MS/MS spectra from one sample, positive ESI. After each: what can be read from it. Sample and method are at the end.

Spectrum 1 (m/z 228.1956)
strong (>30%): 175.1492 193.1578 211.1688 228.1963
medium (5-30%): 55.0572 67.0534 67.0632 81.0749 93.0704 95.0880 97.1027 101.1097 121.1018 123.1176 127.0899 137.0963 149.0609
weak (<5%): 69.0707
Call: Ion formula C13H26NO2+; adduct and structure open. This scan alone may not settle the call. Retention 3.0 min.

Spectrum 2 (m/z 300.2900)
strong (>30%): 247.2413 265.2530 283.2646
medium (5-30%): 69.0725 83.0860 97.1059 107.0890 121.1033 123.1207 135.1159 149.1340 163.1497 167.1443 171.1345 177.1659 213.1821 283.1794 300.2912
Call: Tentative composition C18H38NO2+. Another ion of the same compound would help confirm this. Retention 3.0 min.
Assigned peaks: 83.0860 C6H11+; 149.1340 C11H17+; 163.1497 C12H19+; 247.2413 C18H31+; 265.2530 C18H33O+; 283.2646 C18H35O2+; 300.2912 C18H38NO2+ (precursor)

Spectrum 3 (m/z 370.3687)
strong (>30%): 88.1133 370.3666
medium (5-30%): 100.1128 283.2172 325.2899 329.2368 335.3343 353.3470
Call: Ion formula C23H48NO2+; adduct and structure open. This scan alone may not settle the call. Retention 3.0 min.
Assigned peaks: 88.1133 C5H14N+; 100.1128 C6H14N+; 370.3666 C23H48NO2+ (precursor)

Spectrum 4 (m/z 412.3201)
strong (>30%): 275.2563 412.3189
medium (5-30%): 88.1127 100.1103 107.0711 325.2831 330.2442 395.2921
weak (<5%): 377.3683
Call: Small ions: 107.0711 C4H11O3+, 88.1127 C5H14N+. Retention 3.0 min.

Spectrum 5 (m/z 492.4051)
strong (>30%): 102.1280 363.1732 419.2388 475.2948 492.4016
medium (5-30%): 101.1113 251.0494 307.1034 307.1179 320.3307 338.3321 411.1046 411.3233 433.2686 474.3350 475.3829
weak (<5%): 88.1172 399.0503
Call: Tentative composition C30H54NO4+. The call may need more than this one scan. Retention 3.1 min.

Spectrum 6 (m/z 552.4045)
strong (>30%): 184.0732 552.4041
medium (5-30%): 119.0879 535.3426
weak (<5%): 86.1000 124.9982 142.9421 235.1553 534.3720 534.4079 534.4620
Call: Tentative composition C28H59NO7P+. This scan alone may not settle the call. Retention 3.1 min.
Assigned peaks: 184.0732 C5H15NO4P+; 552.4041 C28H59NO7P+ (precursor)

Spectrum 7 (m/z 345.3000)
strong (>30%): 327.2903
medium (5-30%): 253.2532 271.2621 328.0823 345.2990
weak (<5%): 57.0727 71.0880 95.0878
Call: Ion C20H41O4+, likely [M+H]+ of C20H40O4; structure open. This scan alone may not settle the call. Retention 3.1 min.
Assigned peaks: 253.2532 C17H33O+; 327.2903 C20H39O3+; 345.2990 C20H41O4+ (precursor)

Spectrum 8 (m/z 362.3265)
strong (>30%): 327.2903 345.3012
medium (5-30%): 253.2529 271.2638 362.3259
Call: Probably MG 17:0, C20H40O4, as [M+NH4]+. Retention 3.1 min.
Assigned peaks: 253.2529 C17H33O+; 271.2638 C17H35O2+; 327.2903 C20H39O3+; 345.3012 C20H41O4+; 362.3259 C20H44NO4+ (precursor)

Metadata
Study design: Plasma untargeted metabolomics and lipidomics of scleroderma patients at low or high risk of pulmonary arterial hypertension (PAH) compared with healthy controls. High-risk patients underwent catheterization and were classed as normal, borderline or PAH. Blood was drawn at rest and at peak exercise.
Run details: method: reversed-phase LC-MS, positive mode, QTOF; run type: pooled QC
Data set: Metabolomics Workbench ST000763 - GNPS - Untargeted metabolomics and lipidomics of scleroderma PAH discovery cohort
